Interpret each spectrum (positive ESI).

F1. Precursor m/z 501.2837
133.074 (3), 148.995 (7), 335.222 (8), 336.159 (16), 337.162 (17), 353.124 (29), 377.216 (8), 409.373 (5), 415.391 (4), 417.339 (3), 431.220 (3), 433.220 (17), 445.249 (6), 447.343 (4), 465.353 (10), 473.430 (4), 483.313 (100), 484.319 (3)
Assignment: Tentative composition C29H41O7+. A better scan would help confirm this. Some main peaks are unassigned, so the spectrum may be mixed. Observed at 7.2 min.

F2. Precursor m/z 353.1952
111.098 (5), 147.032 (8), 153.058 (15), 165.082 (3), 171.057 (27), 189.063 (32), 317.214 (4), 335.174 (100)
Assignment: Composition C19H29O6+; not identified further. A better scan would help confirm this. Some main peaks are unassigned, so the spectrum may be mixed. Observed at 7.1 min.

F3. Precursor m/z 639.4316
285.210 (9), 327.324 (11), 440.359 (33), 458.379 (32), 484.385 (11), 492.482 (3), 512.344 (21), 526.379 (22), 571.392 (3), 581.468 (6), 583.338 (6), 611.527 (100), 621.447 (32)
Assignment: Composition C33H59N4O8+; not identified further. A better scan would help confirm this. Some main peaks are unassigned, so the spectrum may be mixed. Observed at 7.0 min.

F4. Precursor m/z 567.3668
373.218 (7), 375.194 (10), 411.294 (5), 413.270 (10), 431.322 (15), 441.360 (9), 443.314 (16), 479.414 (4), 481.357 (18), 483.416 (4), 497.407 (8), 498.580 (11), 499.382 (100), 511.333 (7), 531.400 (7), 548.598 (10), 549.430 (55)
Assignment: Composition C35H51O6+; not identified further. A better scan would help confirm this. Observed at 7.1 min.

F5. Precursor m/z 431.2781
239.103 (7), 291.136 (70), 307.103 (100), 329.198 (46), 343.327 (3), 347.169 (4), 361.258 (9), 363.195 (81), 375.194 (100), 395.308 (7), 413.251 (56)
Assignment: Composition C26H39O5+; not identified further. A better scan would help confirm this. Some main peaks are unassigned, so the spectrum may be mixed. Observed at 7.1 min.

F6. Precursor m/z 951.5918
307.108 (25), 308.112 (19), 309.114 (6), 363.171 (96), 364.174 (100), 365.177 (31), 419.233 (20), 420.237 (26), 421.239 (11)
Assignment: Tentative composition C56H87O8P2+. The selected precursor is its M+2 isotope peak. Observed at 7.0 min.

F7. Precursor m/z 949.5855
307.109 (19, C16H20O4P+), 363.171 (100, C20H28O4P+), 419.234 (29, C24H36O4P+)
Assignment: Tentative composition C56H87O8P2+. Estimated probability 0.76. Observed at 7.0 min.
Candidates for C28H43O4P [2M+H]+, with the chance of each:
bis(2,4-ditert-butylphenyl) hydrogen phosphate, CC(C)(C)c1ccc(OP(=O)(O)Oc2ccc(C(C)(C)C)cc2C(C)(C)C)c(C(C)(C)C)c1 30%
bis(2,6-ditert-butylphenyl) hydrogen phosphate, CC(C)(C)c1cccc(C(C)(C)C)c1OP(=O)(O)Oc1c(C(C)(C)C)cccc1C(C)(C)C 6%
bis(2,3-ditert-butylphenyl) hydrogen phosphate, CC(C)(C)c1cccc(OP(=O)(O)Oc2cccc(C(C)(C)C)c2C(C)(C)C)c1C(C)(C)C 3%
none of these 61%

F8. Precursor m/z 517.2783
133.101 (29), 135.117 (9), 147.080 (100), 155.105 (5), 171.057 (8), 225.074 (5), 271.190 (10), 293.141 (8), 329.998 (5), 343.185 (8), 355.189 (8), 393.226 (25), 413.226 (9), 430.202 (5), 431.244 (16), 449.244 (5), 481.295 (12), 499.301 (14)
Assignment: Fragments with one fitting formula: 135.117 C10H15+, 133.101 C10H13+. Observed at 7.2 min.

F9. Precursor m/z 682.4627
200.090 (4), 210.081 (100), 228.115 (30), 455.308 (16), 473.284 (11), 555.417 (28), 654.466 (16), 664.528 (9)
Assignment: Composition C36H64N3O9+; not identified further. A better scan would help confirm this. Observed at 7.0 min.

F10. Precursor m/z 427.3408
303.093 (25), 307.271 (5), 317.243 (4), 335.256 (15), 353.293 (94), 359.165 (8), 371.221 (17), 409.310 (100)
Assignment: Tentative composition C25H47O5+. A better scan would help confirm this. Some main peaks are unassigned, so the spectrum may be mixed. Observed at 6.9 min.

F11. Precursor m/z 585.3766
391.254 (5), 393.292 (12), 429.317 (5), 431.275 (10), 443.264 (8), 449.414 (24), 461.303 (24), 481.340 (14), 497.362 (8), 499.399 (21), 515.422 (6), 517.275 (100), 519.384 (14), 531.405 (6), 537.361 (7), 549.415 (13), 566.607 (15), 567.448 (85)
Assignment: Composition C35H53O7+; not identified further. A better scan would help confirm this. Some main peaks are unassigned, so the spectrum may be mixed. Observed at 7.1 min.

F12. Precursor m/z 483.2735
133.078 (6), 147.034 (6), 153.016 (6), 171.030 (17), 255.124 (4), 301.120 (7), 317.169 (4), 319.252 (4), 335.163 (100, C22H23O3+), 415.253 (3), 447.303 (3), 465.297 (15)
Assignment: Tentative composition C29H39O6+. This ion alone may not settle the call. Estimated probability 0.71. Observed at 7.2 min.

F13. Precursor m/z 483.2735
93.069 (4, C7H9+), 97.064 (7, C6H9O+), 107.085 (4, C8H11+), 109.065 (6, C7H9O+), 111.080 (27, C7H11O+), 125.096 (6, C8H13O+), 129.054 (20, C6H9O3+), 131.085 (10, C10H11+), 133.101 (39, C10H13+), 135.080 (5, C9H11O+), 139.075 (7, C8H11O2+), 147.080 (100, C10H11O+), 149.096 (25, C10H13O+), 153.091 (34, C9H13O2+), 165.091 (11, C10H13O2+), 171.101 (63, C9H15O3+), 317.174 (5, C19H25O4+), 335.185 (10, C19H27O5+)
Assignment: Tentative composition C29H39O6+. Estimated probability 0.56. Observed at 7.2 min.
Candidates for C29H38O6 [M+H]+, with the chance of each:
C=CCC1OC(c2ccc(CCC)cc2)OC2C(C(O)CO)OC(c3ccc(CCC)cc3)OC12 11%
none of these 89%

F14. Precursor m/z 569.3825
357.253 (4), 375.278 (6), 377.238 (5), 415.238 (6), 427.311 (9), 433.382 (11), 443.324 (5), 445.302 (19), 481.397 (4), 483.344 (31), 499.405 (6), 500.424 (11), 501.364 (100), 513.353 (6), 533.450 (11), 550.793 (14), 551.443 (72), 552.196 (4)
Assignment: Composition C35H53O6+; not identified further. A better scan would help confirm this. Some main peaks are unassigned, so the spectrum may be mixed. Observed at 6.9 min.

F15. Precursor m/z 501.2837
107.085 (4), 111.081 (5, C7H11O+), 123.080 (5, C8H11O+), 133.101 (26, C10H13+), 135.116 (3), 147.080 (100, C10H11O+), 148.084 (55), 149.095 (71, C10H13O+), 153.092 (6), 275.129 (3), 293.136 (4), 309.133 (4), 483.303 (5)
Assignment: Likely formula C29H40O7 ([M+H]+, ion C29H41O7+). Estimated probability 0.74. Observed at 7.2 min.

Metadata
Source given for the study: soil microbial community
MS platform: LTQ Orbitrap Velos Pro
Run details: treatment: rewetting with water to 19% gravimetric water; method: LC-MS/MS positive mode, reversed-phase lipidomics; time: 10 min after wet-up; material: arid grassland soil
Dataset: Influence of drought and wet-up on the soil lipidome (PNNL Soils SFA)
Keywords: soil lipidomics, drought, wet-up
